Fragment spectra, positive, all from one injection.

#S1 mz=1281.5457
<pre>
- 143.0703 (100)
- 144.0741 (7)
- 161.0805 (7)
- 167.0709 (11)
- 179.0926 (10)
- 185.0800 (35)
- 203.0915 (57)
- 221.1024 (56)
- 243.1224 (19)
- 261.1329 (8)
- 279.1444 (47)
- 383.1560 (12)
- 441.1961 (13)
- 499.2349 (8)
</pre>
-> Fragments with one fitting formula: 143.0703 C7H11O3+. No formula scored well. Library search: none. Observed at 2.3 min.

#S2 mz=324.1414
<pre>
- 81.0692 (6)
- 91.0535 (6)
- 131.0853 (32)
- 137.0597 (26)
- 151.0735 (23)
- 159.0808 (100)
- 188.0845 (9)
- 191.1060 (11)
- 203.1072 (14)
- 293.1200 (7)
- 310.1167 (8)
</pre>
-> Fragments with one fitting formula: 137.0597 C8H9O2+, 131.0853 C10H11+. No formula scored well. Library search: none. Observed at 4.1 min.

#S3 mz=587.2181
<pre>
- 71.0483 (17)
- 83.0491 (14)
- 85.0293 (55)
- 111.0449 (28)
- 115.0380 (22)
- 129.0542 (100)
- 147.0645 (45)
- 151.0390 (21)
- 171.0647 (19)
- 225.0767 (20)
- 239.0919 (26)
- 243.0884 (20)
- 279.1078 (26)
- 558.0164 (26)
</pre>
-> Ion formula probably C23H39O17+. Likely class: Organooxygen compounds. Observed at 3.7 min.

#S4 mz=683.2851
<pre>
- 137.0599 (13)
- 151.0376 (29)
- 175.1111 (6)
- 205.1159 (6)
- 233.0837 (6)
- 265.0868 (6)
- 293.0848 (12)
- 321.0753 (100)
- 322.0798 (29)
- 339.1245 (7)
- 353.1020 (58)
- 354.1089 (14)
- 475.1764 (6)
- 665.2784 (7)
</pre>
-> Fragments with one fitting formula: 137.0599 C8H9O2+. No formula scored well. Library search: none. Observed at 4.7 min.

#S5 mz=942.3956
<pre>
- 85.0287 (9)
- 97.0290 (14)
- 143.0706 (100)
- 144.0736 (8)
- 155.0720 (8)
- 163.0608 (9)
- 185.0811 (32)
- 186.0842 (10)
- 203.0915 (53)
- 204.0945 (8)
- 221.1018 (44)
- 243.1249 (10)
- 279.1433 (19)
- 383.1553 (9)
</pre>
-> Fragments with one fitting formula: 143.0706 C7H11O3+, 85.0287 C4H5O2+. No formula scored well. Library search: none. Observed at 2.3 min.

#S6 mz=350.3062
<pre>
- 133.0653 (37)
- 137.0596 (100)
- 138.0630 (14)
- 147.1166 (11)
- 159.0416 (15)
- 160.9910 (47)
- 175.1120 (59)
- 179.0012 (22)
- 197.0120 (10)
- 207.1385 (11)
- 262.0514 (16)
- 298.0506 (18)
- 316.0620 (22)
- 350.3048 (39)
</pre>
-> Ion formula probably C22H40NO2+. Observed at 4.3 min.

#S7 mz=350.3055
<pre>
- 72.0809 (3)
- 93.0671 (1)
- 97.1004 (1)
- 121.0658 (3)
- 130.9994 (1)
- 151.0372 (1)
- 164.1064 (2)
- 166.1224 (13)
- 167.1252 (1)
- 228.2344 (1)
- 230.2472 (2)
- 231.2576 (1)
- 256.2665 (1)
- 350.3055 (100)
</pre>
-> Fragments with one fitting formula: 166.1224 C10H16NO+, 72.0809 C4H10N+. Candidate ion formulas, none certain: C22H40NO2+ (score 0.30, explains 30%). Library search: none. Observed at 3.4 min.

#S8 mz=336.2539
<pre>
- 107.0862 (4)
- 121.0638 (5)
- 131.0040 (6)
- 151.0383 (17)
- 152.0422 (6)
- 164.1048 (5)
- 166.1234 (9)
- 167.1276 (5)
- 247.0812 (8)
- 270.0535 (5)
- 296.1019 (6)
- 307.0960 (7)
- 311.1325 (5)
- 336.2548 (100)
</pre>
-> Composition C20H34NO3+; not identified further. Observed at 3.1 min.
